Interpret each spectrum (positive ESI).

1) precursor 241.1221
241.1224	100	precursor
213.1275	28	C15H17O+ (loss of CO)
211.1131	6	C15H15O+ (loss of CH2O)
199.0707	7
198.1043	4	C14H14O+•
197.1328	21	C15H17+ (loss of CO2)
195.1178	10	C15H15+ (loss of CH2O2)
185.1325	6	C14H17+ (loss of C2O2)
183.1168	13	C14H15+ (loss of C2H2O2)
182.1099	5	C14H14+•
153.0548	41
151.0755	9	C9H11O2+ (loss of C7H6)
141.0915	7	C8H13O2+
133.0652	7	C9H9O+
123.0810	4	C8H11O+
113.0601	6	C6H9O2+
101.0604	7	C5H9O2+
95.0862	5	C7H11+
83.0865	5	C6H11+
83.0500	8	C5H7O+
81.0708	5	C6H9+
69.0709	8	C5H9+
Call: Tentative composition C16H17O2+. Confidence 0.65. Eluted at 525 s.

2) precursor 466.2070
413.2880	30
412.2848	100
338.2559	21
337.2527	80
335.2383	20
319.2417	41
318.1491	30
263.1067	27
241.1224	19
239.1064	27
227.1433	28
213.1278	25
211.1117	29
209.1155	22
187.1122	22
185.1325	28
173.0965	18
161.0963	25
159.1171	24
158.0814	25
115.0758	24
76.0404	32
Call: By mass alone: 159.1171 C12H15+, 115.0758 C6H11O2+. No formula scored well. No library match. Eluted at 521 s.

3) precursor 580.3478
412.2847	7	C26H38NO3+
410.2687	6
338.2565	4
337.2526	12	C24H33O+
336.2404	6
335.2372	21
319.2422	5
317.2269	7	C24H29+
253.1589	4	C18H21O+
227.1432	8	C16H19O+
213.1282	3
209.1343	4
188.0922	3
185.1331	3
173.0962	6	C12H13O+
158.0815	5	C7H12NO3+
135.0809	7	C9H11O+
121.0652	8	C8H9O+
118.0584	5
117.0551	100	C5H9O3+
76.0403	4	C2H6NO2+
57.0346	8	C3H5O+
Call: Tentative composition C31H50NO9+. A better scan would help confirm this. Confidence 0.80. Eluted at 524 s.

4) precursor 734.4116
436.1709	3
427.2680	5
404.2089	3
300.1920	3
283.1648	8
282.1562	3
260.1486	11
259.1443	79	C15H19N2O2+
257.1407	6	C14H17N4O+
255.1703	10
232.1535	3
231.1497	16	C14H19N2O+
184.0738	7
144.1023	7	C7H14NO2+
141.0742	7
140.0709	100	C7H10NO2+
130.0656	7	C9H8N+
120.0813	5	C8H10N+
113.0794	3
112.0762	55	C6H10NO+
85.0848	3
84.0816	95	C5H10N+
Call: Tentative composition C40H56N5O8+. Confidence 0.65. Eluted at 520 s.

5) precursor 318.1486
318.1493	100	precursor
316.1315	14
303.1248	12
300.1390	14	C21H18NO+ (loss of H2O)
290.1538	25	C20H20NO+ (loss of CO)
274.1591	11	C20H20N+ (loss of CO2)
273.1268	7
271.2060	7
265.1229	10	C18H17O2+ (loss of C3H3N)
262.1589	13	C19H20N+ (loss of C2O2)
249.1278	8	C18H17O+ (loss of C3H3NO)
247.1497	17	C19H19+ (loss of C2HNO2)
247.1138	7
202.0990	7	C13H14O2+•
201.0915	9	C13H13O2+
188.0833	13	C12H12O2+•
185.0969	13	C13H13O+
161.0962	25	C11H13O+
143.0708	17
105.0707	11	C8H9+
101.0606	9	C5H9O2+
69.0346	27	C4H5O+
Call: Tentative composition C21H20NO2+. Confidence 0.65. Eluted at 529 s.

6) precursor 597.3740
414.2912	11
413.2883	51	C18H41N2O8+
412.2848	100	C23H40O6+•
410.2690	12	C23H38O6+•
339.2603	7
338.2563	36	C16H36NO6+
337.2527	63
336.2402	9
335.2373	27
320.2457	16	C16H34NO5+
319.2425	25	C24H31+
228.1470	9
227.1429	16
213.1644	7	C16H21+
213.1281	8	C15H17O+
210.1365	7
209.1331	13	C16H17+
158.0813	13	C7H12NO3+
135.0810	7	C9H11O+
117.0551	75	C5H9O3+
115.0757	14	C6H11O2+
76.0403	14	C2H6NO2+
Call: Tentative composition C31H53N2O9+. This ion alone may not settle the call. Confidence 0.60. Eluted at 527 s.

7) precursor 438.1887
438.1884	100	precursor
436.1734	34
421.0555	27
410.1956	10	C22H29NNaO5+ (loss of CO)
393.0598	20
378.1702	11
346.1443	18	C22H20NO3+ (loss of CH9NaO3)
328.1340	8	C22H18NO2+
319.1536	10
318.1494	32	C21H20NO2+
308.1391	7
302.1537	8
301.1449	7
300.1388	15	C21H18NO+
281.1476	11
280.1448	85	C17H21NaO2+•
276.1199	11
274.1048	33
265.1233	10	C18H17O2+
264.1107	13
263.1069	62	C18H15O2+
135.0811	7	C9H11O+
Call: Tentative composition C23H29NNaO6+. A better scan would help confirm this. Confidence 0.65. Eluted at 529 s.

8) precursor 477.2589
438.1891	88
397.1312	30
354.1683	18	C18H26O7+•
337.1367	23
336.1602	46
318.1487	22	C18H22O5+•
306.1483	20	C17H22O5+•
283.1339	19	C18H19O3+
274.1043	25
265.1220	42
253.1226	24	C17H17O2+
241.1228	44	C16H17O2+
239.1068	19	C16H15O2+
237.1271	24
213.1281	100	C15H17O+
211.1128	27	C15H15O+
185.1330	46	C14H17+
185.0972	25	C13H13O+
173.0968	18	C12H13O+
159.1176	21	C12H15+
157.1016	41	C12H13+
107.0498	34	C7H7O+
Call: [M+NH4]+ of C25H33NO7, probably Lankacidin C, CC(=O)C(=O)NC1C=C(C)C=CC(O)CC=C(C)C=CC(O)CC2OC(=O)C1(C)C(=O)C2C. Confidence 0.83. Eluted at 532 s.
Ranked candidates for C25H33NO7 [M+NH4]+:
- Lankacidin C, CC(=O)C(=O)NC1C=C(C)C=CC(O)CC=C(C)C=CC(O)CC2OC(=O)C1(C)C(=O)C2C (83%)
- none of these (17%)

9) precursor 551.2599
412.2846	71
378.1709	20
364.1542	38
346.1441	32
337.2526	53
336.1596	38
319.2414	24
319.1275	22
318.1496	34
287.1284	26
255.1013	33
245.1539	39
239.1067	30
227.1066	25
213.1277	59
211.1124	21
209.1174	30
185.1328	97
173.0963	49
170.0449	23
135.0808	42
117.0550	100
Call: By mass alone: 135.0808 C9H11O+, 117.0550 C5H9O3+. Candidate ion formulas, none certain: C28H43N2O5S2+ 0.29. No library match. Eluted at 523 s.

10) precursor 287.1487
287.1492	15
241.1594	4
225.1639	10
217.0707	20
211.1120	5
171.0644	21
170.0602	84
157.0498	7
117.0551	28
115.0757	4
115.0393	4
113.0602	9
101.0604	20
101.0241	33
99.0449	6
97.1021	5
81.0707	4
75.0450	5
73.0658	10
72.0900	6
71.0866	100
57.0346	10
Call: By mass alone: 117.0551 C5H9O3+, 113.0602 C6H9O2+, 101.0604 C5H9O2+, 101.0241 C4H5O3+, 99.0449 C5H7O2+. No formula scored well. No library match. Eluted at 520 s.

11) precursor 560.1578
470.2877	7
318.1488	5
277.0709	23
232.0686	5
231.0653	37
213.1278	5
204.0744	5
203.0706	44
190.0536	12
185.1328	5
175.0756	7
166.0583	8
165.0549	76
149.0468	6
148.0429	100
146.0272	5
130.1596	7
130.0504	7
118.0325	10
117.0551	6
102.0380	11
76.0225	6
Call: By mass alone: 130.1596 C8H20N+, 130.0504 C5H8NO3+, 117.0551 C5H9O3+. No formula scored well. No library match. Eluted at 529 s.

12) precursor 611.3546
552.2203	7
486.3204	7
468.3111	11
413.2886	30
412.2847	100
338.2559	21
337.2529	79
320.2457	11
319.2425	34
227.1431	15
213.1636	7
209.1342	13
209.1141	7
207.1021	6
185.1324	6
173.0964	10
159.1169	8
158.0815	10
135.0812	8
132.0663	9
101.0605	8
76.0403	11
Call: By mass alone: 159.1169 C12H15+, 158.0815 C7H12NO3+, 135.0812 C9H11O+, 132.0663 C5H10NO3+, 101.0605 C5H9O2+, 76.0403 C2H6NO2+. Candidate ion formulas, none certain: C31H51N2O10+ 0.09. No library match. Eluted at 520 s.

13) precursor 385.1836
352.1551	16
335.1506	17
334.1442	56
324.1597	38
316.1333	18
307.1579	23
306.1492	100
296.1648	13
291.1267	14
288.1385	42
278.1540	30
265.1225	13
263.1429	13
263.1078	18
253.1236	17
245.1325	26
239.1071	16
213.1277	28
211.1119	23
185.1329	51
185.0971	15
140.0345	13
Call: Ion C22H26NO5+, likely [M+H]+ of C22H25NO5; structure open. The selected precursor is its M+1 isotope peak. Confidence 0.84. Eluted at 528 s.

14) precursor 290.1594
288.1403	1
259.0972	2
257.1382	1
247.1496	1
241.1227	2
217.0863	2
213.1279	5
201.0766	1
189.0921	2
185.1331	3
183.0657	6
176.0711	2
174.0848	3
173.0812	28	C8H13O4+
155.0704	7	C8H11O3+
105.0705	1
102.0638	6
101.0605	100	C5H9O2+
101.0240	3
73.0658	21	C4H9O+
71.0866	3
55.0554	2
Call: Ion C13H24NO6+, likely [M+NH4]+ of C13H20O6; structure open. Confidence 0.86. Eluted at 532 s.

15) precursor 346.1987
346.1991	100	precursor
331.1200	2
328.0523	2
327.0500	10
318.1490	3
288.1378	3
281.0297	2
263.1070	2
234.1176	3
233.1149	18	C12H18NaO3+
185.1178	6	C10H17O3+
159.0648	2	C7H11O4+
154.0840	2	C6H13NNaO2+
143.0704	2	C7H11O3+
129.0552	4	C6H9O3+
115.0758	8	C6H11O2+
113.0602	3	C6H9O2+
111.0444	2	C6H7O2+
101.0604	6	C5H9O2+
74.0975	2	C4H12N+
73.0658	3	C4H9O+
71.0864	1	C5H11+
Call: Tentative composition C18H29NNaO4+. Confidence 0.51. Eluted at 522 s.

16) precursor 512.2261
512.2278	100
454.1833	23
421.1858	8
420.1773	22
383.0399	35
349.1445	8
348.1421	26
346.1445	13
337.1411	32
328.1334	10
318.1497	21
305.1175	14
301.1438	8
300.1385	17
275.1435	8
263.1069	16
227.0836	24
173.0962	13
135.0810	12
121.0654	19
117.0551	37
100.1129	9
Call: By mass alone: 135.0810 C9H11O+, 121.0654 C8H9O+, 117.0551 C5H9O3+, 100.1129 C6H14N+. No formula scored well. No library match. Eluted at 527 s.

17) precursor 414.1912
383.1683	10
382.1645	36
364.1546	21	C22H22NO4+ (loss of CH6O2)
355.1734	11
354.1702	53	C21H24NO4+ (loss of C2H4O2)
346.1443	11	C22H20NO3+ (loss of CH8O3)
337.1616	22
336.1598	100	C21H22NO3+ (loss of C2H6O3)
334.1430	8
318.1490	14	C21H20NO2+ (loss of C2H8O4)
306.1490	8	C20H20NO2+
293.1539	15	C20H21O2+
265.1223	14	C18H17O2+
239.1068	20	C16H15O2+
213.1278	18	C15H17O+
212.1179	17
211.1120	53	C15H15O+
185.1329	15	C14H17+
183.1169	10	C14H15+
183.0811	31	C13H11O+
170.0449	10	C7H8NO4+
133.1018	11	C10H13+
Call: Ion C23H28NO6+, likely [M+H]+ of C23H27NO6; structure open. Confidence 0.89. Eluted at 523 s.

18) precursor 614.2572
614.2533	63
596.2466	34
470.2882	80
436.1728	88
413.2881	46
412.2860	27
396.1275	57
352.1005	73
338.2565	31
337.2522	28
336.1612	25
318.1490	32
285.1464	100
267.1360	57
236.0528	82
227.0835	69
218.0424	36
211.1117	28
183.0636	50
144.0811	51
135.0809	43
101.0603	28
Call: By mass alone: 144.0811 C10H10N+, 135.0809 C9H11O+, 101.0603 C5H9O2+. Candidate ion formulas, none certain: C30H41NNaO11+ 0.30. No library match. Eluted at 519 s.

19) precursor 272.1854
272.1854	14	precursor
254.1749	20	C14H24NO3+ (loss of H2O)
241.1222	27
213.1276	25
208.1698	14	C13H22NO+ (loss of CH2O2 + H2O)
179.1433	22	C12H19O+ (loss of C2H7NO3)
173.0812	27	C8H13O4+ (loss of C6H13N)
161.1326	25	C12H17+
156.1465	9
155.1431	72	C10H19O+
139.0758	9	C8H11O2+
137.1329	71	C10H17+
135.1172	11	C10H15+
101.0604	83	C5H9O2+
101.0241	12	C4H5O3+
95.0863	68	C7H11+
81.0708	57	C6H9+
76.0403	100	C2H6NO2+
73.0658	43	C4H9O+
71.0866	13	C5H11+
69.0709	9	C5H9+
67.0552	15	C5H7+
Call: A weak lead: FA 12:1;O amide of glycine, C14H25NO4, [M+H]+. Confidence 0.64. Eluted at 526 s.

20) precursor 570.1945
436.1743	20	C23H27NNaO6+
418.1622	11
413.2878	10
412.2848	100
406.1096	12
355.2619	16
352.1522	9	C19H23NNaO4+
337.2527	66
335.1240	11
319.2426	24
318.1490	9
297.1302	9
295.1161	10	C13H20NaO6+
229.0815	8
227.1425	11	C14H20NaO+
227.0835	29
173.0959	14	C12H13O+
135.0810	14	C9H11O+
121.0653	9	C8H9O+
117.0559	10	C5H9O3+
105.0705	9	C8H9+
101.0605	14	C5H9O2+
Call: Ion C27H33NNaO11+, likely [M+Na]+ of C27H33NO11; structure open. This ion alone may not settle the call. Confidence 0.83. Eluted at 520 s.

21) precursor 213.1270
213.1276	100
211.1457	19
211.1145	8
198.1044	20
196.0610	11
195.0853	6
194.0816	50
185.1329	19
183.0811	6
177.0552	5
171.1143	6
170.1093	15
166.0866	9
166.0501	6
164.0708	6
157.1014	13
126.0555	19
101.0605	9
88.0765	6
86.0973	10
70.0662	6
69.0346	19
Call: Mass differences fit CO to 185.1329. By mass alone: 157.1014 C12H13+. No formula scored well. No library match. Eluted at 529 s.

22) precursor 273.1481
254.1754	6
242.1258	9
241.1225	45	C16H17O2+ (loss of CH4O)
214.1310	10
213.1278	59	C15H17O+ (loss of C2H4O2)
211.1121	10	C15H15O+ (loss of C2H6O2)
185.1328	16	C14H17+ (loss of C3H4O3)
179.1430	6
179.1069	11	C11H15O2+ (loss of C6H6O)
173.0814	40
161.1326	8	C12H17+
155.1432	22
155.0704	7	C8H11O3+
137.1330	21	C10H17+
135.1173	13	C10H15+
102.0639	6
101.0605	100	C5H9O2+
101.0241	14	C4H5O3+
95.0864	21	C7H11+
81.0708	19	C6H9+
76.0403	30
73.0658	53	C4H9O+
Call: Ion C17H21O3+, likely [M+H]+ of C17H20O3; structure open. Confidence 0.75. Eluted at 530 s.

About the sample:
Organism or sample type: Fusarium fujikuroi
Instrument: Q Exactive
Study design: Fusarium fujikuroi was grown in high- or low-nitrogen ICI medium, with or without conditioned medium from Ralstonia solanacearum GMI1000 or its ralsolamycin-deficient ΔrmyA mutant. The study asks how the bacterial lipopeptide ralsolamycin changes fungal secondary metabolite production.
Sample: material: culture extract; treatment: conditioned medium of R. solanacearum ΔrmyA mutant (no ralsolamycin); medium: low-nitrogen ICI medium (6 mM NH4NO3)
Title: Fusarium
Repository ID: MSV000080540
